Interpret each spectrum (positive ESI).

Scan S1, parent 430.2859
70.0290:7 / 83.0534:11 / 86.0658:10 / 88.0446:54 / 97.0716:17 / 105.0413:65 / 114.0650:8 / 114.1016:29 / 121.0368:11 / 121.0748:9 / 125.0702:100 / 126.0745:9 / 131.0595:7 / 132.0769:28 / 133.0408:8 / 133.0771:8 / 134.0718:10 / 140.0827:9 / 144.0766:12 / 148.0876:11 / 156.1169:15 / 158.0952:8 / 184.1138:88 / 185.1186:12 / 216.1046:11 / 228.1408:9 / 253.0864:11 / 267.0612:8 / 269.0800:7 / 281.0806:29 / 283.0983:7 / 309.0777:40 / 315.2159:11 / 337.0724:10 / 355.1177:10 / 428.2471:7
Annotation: Low-mass fragments fit 144.0766 C5H10N3O2+, 70.0290 C3H4NO+. RT = 0.3 min

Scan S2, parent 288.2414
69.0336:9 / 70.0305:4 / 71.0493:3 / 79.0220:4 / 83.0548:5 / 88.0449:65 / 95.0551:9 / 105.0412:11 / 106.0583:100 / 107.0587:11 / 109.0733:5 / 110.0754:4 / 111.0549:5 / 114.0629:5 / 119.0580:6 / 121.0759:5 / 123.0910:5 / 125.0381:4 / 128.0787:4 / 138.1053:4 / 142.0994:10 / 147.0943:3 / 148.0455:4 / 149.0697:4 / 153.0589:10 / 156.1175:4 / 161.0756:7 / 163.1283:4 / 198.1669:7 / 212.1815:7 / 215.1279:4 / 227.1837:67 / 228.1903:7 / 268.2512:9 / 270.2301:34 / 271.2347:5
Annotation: Mass differences fit H2O to 270.2301. Low-mass fragments fit 123.0910 C7H11N2+, 69.0336 C4H5O+. RT = 1.1 min

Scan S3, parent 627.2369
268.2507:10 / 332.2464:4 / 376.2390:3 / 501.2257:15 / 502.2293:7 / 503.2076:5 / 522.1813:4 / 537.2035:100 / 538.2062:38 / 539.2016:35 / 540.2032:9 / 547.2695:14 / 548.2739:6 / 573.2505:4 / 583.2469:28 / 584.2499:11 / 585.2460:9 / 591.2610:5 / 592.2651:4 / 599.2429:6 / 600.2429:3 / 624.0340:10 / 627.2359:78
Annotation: Mass differences fit CO2 to 583.2469. RT = 6.8 min

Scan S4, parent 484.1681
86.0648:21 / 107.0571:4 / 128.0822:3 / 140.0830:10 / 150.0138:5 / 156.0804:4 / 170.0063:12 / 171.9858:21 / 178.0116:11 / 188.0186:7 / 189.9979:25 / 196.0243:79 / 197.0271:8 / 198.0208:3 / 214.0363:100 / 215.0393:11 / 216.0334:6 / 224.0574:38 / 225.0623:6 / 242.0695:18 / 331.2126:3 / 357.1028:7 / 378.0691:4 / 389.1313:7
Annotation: No annotation. RT = 0.8 min

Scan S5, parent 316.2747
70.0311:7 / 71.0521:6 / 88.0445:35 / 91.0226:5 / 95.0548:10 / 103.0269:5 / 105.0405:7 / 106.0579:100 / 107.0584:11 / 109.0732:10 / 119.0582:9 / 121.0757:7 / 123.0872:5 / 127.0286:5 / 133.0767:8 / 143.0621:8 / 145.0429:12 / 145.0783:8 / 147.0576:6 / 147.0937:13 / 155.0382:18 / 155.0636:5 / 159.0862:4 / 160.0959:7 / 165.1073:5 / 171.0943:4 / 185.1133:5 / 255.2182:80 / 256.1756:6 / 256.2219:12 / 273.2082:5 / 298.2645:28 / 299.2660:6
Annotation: Mass differences fit H2O to 298.2645. Low-mass fragments fit 121.0757 C7H9N2+. RT = 2.3 min

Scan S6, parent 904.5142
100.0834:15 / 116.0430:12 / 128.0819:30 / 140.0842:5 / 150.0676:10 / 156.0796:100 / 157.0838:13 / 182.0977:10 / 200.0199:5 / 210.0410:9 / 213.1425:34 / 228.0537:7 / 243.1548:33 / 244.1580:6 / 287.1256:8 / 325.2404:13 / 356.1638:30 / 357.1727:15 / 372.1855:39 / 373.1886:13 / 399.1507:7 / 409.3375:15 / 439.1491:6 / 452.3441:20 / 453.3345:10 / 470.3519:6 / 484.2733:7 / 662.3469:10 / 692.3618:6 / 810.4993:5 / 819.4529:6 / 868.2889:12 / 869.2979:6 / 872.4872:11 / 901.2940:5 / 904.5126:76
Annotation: Mass differences fit CH4O to 872.4872. Low-mass fragments fit 128.0819 C5H10N3O+. RT = 2.4 min

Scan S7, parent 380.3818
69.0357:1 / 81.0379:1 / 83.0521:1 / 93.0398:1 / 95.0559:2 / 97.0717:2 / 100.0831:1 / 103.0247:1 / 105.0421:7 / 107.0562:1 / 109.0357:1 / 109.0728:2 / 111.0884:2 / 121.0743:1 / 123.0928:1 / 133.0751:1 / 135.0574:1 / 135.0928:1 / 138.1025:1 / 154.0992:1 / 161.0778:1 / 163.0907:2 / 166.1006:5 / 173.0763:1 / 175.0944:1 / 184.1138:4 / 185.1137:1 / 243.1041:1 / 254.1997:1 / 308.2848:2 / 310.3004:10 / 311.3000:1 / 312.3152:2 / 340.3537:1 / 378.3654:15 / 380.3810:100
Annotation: Low-mass fragments fit 138.1025 C7H12N3+. RT = 6.5 min

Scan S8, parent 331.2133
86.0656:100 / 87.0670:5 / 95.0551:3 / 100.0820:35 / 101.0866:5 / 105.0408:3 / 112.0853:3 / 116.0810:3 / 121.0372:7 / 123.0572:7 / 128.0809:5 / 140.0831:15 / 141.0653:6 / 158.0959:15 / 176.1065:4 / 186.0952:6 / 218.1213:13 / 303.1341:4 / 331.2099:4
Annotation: Low-mass fragments fit 158.0959 C11H12N+, 141.0653 C6H9N2O2+. RT = 0.2 min

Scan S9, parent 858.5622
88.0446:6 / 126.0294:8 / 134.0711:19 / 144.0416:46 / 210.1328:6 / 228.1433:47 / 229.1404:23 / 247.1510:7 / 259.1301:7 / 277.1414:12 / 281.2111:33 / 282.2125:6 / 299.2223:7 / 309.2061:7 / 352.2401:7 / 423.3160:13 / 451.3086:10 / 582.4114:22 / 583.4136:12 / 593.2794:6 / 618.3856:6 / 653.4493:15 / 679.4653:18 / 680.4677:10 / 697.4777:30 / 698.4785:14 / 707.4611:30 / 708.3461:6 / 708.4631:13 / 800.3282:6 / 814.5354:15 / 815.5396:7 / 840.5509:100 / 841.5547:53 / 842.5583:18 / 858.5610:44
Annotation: Mass differences fit H2O to 840.5509. Low-mass fragments fit 134.0711 C7H8N3+. RT = 3.6 min

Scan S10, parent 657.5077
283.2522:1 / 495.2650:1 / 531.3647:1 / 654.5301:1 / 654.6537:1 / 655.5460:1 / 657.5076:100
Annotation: Tentative composition C39H70NaO6+. RT = 8.0 min

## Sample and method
Source: Lyngbya sp.
MS platform: impact HD
Sample metadata: setting: Puerto Rico; extract: dichloromethane-methanol (2:1); material: cyanobacterial biomass
Dataset: Moorena bouillonii extracts
Accession: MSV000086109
